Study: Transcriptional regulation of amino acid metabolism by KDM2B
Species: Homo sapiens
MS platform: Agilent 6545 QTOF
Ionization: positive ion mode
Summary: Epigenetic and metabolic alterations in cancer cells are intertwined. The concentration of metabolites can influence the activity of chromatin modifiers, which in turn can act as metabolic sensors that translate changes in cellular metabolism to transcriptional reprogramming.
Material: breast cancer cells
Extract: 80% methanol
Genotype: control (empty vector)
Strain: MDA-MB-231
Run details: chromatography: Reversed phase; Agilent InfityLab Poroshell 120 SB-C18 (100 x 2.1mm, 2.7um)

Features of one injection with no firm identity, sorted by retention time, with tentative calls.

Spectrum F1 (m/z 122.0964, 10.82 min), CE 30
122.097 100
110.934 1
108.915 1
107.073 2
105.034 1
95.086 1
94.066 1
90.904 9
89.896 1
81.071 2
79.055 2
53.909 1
Composition C8H12N+; not identified further.

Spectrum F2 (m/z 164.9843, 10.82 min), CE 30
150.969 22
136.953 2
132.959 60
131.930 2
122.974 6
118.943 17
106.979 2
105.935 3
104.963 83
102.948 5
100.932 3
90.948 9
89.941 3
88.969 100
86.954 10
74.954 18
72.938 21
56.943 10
Likely inorganic or metal-containing ion. (p = 0.80)

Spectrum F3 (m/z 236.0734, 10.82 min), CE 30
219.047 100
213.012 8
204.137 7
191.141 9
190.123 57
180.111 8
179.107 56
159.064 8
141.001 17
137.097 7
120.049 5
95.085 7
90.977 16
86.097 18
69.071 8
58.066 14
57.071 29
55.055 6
Composition C12H14NO2S+; not identified further. Another ion of the same compound would help confirm this.

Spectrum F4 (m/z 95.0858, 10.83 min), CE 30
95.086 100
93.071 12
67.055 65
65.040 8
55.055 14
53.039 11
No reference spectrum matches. No confident formula. Mass differences fit C2H4 to 67.055, C3H6 to 53.039.

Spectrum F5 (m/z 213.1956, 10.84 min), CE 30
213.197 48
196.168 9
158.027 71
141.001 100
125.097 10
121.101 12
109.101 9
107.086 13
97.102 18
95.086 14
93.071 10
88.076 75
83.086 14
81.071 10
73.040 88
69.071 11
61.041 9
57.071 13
Ion C12H25N2O+, likely [M+H]+ of C12H24N2O; structure open. (p = 0.79).
Peaks:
  57.071 = C4H9+ loss of C8H16N2O
  69.071 = C5H9+ loss of C7H16N2O
  73.040 = C2H5N2O+ loss of C10H20
  81.071 = C6H9+ loss of C6H16N2O
  83.086 = C6H11+ loss of C6H14N2O
  88.076 = C4H10NO+ loss of C8H15N
  93.071 = C7H9+ loss of C5H16N2O
  95.086 = C7H11+ loss of C5H14N2O
  97.102 = C7H13+ loss of C5H12N2O
  107.086 = C8H11+ loss of C4H14N2O
  109.101 = C8H13+ loss of C4H12N2O
  121.101 = C9H13+ loss of C3H12N2O
  125.097 = C8H13O+ loss of C4H12N2
  213.197 = C12H25N2O+ precursor
Possible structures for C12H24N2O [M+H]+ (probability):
  CCCCCCCCC=CCNC(N)=O (in silico), p=0.11
  5-nonyl-4,5-dihydro-1,3-oxazol-2-amine, CCCCCCCCCC1CN=C(N)O1, p=0.03
  not listed, p=0.86

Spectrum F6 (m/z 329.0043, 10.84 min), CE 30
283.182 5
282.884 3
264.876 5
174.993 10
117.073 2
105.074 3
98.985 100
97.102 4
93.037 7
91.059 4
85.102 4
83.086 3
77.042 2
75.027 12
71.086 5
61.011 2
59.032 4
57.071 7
Likely inorganic or metal-containing ion. This scan alone may not settle the call. (p = 0.78)

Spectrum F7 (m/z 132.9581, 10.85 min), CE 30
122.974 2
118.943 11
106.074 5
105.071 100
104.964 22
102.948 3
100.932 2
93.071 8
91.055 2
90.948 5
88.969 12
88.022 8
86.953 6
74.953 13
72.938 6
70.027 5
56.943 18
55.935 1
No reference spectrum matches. No confident formula. The spectrum may be mixed.

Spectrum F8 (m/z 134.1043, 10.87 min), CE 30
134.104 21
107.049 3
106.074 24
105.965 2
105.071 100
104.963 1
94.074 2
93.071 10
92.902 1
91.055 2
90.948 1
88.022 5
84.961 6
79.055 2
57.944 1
Composition C10H13+; not identified further. What was isolated is the M+1 isotope of that ion. (p = 0.97)

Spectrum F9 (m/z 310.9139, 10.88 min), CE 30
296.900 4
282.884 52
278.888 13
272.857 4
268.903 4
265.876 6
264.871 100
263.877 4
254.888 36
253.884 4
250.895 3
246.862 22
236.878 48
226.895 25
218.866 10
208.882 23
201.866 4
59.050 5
Likely inorganic or metal-containing ion. (p = 0.80)

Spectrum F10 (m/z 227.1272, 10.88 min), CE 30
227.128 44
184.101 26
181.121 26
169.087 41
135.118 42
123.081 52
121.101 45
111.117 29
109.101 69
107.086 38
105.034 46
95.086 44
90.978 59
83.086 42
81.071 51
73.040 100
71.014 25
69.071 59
Ion C12H19O4+, likely [M+H]+ of C12H18O4; structure open. (p = 0.92).
Peaks:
  69.071 = C5H9+ loss of C7H10O4
  71.014 = C3H3O2+ loss of C9H16O2
  81.071 = C6H9+ loss of C6H10O4
  83.086 = C6H11+ loss of C6H8O4
  95.086 = C7H11+ loss of C5H8O4
  105.034 = C7H5O+ loss of C5H14O3
  107.086 = C8H11+ loss of C4H8O4
  109.101 = C8H13+ loss of C4H6O4
  111.117 = C8H15+ loss of C4H4O4
  121.101 = C9H13+ loss of C3H6O4
  123.081 = C8H11O+ loss of C4H8O3
  135.118 = C10H15+ loss of C2H4O4
  169.087 = C9H13O3+ loss of C3H6O
  227.128 = C12H19O4+ precursor
Possible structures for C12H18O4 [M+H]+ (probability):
  bis(prop-2-enyl) hexanedioate, C=CCOC(=O)CCCCC(=O)OCC=C, p=0.08
  4-oct-2-enoxy-4-oxobut-2-enoic acid, CCCCCC=CCOC(=O)C=CC(=O)O, p=0.07
  not listed, p=0.85

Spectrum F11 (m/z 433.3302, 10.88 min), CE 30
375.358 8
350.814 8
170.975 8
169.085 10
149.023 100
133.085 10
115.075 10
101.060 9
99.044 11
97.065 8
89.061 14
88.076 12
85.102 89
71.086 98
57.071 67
Best ion formula, uncertain: C27H45O4+. The call may need more than this one scan. (p = 0.79).
Peaks:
  57.071 = C4H9+
  71.086 = C5H11+
  85.102 = C6H13+
  97.065 = C6H9O+
  99.044 = C5H7O2+
  101.060 = C5H9O2+
  115.075 = C6H11O2+
  149.023 = C8H5O3+

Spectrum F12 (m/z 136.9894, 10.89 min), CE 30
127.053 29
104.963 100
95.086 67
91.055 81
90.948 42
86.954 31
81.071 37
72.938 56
Probably not a sample metabolite as such: iron adduct ion, FeC2H9O3+. (p = 0.97)

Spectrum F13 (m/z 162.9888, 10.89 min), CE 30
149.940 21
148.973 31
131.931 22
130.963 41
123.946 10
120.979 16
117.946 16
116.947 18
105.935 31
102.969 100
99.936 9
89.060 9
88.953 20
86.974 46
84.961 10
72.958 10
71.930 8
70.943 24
Likely inorganic or metal-containing ion. (p = 0.80)

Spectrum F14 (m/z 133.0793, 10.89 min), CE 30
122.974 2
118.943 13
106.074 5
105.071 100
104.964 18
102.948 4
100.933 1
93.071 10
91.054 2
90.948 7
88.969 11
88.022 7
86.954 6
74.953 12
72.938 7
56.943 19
Best ion formula, uncertain: C5H13N2S+. Much of the strong signal is not assigned to this ion.

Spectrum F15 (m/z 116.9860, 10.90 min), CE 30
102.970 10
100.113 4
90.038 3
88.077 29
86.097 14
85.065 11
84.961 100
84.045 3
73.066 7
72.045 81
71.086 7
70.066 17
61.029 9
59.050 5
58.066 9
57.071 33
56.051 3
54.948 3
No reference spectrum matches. No confident formula. Mass differences fit CH4O to 84.961.

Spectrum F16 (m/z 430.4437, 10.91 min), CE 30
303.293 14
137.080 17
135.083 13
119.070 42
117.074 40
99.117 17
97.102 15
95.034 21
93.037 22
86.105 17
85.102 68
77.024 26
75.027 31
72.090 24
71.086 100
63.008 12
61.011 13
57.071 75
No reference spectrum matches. No confident formula. Low-mass fragments fit 119.070 C5H11O3+, 99.117 C7H15+, 97.102 C7H13+, 85.102 C6H13+, 77.024 C2H5O3+, 71.086 C5H11+.

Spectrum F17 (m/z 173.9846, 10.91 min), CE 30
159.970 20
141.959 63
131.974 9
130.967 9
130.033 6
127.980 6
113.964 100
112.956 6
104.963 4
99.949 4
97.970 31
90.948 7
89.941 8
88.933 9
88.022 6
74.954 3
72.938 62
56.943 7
Likely inorganic or metal-containing ion. (p = 0.80)

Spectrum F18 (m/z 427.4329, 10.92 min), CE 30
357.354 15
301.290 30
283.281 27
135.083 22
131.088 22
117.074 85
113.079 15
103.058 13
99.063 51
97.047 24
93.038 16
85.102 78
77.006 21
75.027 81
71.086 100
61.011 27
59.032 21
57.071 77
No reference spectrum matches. Formula candidates: C28H59S+, score 0.08. Low-mass fragments fit 85.102 C6H13+, 71.086 C5H11+.

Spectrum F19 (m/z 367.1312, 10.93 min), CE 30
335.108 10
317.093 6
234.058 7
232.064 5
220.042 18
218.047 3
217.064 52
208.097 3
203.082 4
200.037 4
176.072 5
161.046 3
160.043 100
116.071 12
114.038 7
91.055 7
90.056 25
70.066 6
Likely COC(=O)C(NC(=O)Cc1ccccc1)C1NC(C(=O)O)C(C)(C)S1 (C17H22N2O5S, [M+H]+). Likely class: Carboxylic acids and derivatives. (p = 0.72).
Peaks:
  70.066 = C4H8N+
  90.056 = C3H8NO2+
  91.055 = C7H7+ benzyl/tropylium
  114.038 = C5H8NS+
  116.071 = C5H10NO2+
  160.043 = C6H10NO2S+ from *C1NC(C(=O)O)C(C)(C)S1
  176.072 = C10H10NO2+ loss of C7H13NO3S
  203.082 = C11H11N2O2+ loss of C6H12O3S
  335.108 = C16H19N2O4S+ loss of CH4O
Possible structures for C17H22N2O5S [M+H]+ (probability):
  COC(=O)C(NC(=O)Cc1ccccc1)C1NC(C(=O)O)C(C)(C)S1, p=0.72
  not listed, p=0.28

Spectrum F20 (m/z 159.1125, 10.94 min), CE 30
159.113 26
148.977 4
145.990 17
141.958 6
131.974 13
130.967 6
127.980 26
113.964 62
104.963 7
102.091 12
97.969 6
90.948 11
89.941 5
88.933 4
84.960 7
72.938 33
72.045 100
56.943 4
Ion C7H15N2O2+, likely [M+H]+ of C7H14N2O2; structure open.

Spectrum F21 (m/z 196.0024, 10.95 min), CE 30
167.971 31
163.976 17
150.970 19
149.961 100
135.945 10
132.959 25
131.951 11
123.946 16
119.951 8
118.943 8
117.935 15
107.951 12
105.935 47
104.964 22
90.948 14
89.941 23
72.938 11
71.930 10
Likely inorganic or metal-containing ion. (p = 0.80)

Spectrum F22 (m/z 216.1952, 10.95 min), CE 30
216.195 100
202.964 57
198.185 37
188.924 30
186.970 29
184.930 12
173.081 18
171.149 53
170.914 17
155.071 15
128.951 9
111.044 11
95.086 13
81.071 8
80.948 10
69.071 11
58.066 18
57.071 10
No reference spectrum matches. No confident formula. Mass differences fit H2O to 198.185.

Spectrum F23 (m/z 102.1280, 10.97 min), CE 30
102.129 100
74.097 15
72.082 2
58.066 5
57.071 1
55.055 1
Likely Triethylamine, CCN(CC)CC (C6H15N, [M+H]+). Likely class: Organonitrogen compounds. (p = 0.78).
Peaks:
  57.071 = C4H9+ loss of C2H7N
  58.066 = C3H8N+ loss of C3H8
  72.082 = C4H10N+ loss of C2H6
  74.097 = C4H12N+ loss of C2H4
  102.129 = C6H16N+ precursor
Possible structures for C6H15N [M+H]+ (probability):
  Triethylamine, CCN(CC)CC, p=0.78
  not listed, p=0.22

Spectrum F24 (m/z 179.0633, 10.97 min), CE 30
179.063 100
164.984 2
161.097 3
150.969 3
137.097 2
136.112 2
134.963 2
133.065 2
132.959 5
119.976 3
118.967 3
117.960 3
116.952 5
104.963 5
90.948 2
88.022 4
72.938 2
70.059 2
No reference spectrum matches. No confident formula.

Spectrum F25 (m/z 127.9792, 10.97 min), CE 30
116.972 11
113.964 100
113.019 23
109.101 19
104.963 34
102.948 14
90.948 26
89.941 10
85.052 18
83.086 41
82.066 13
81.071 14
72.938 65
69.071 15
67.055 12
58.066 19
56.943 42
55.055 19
Likely inorganic or metal-containing ion. (p = 0.80)
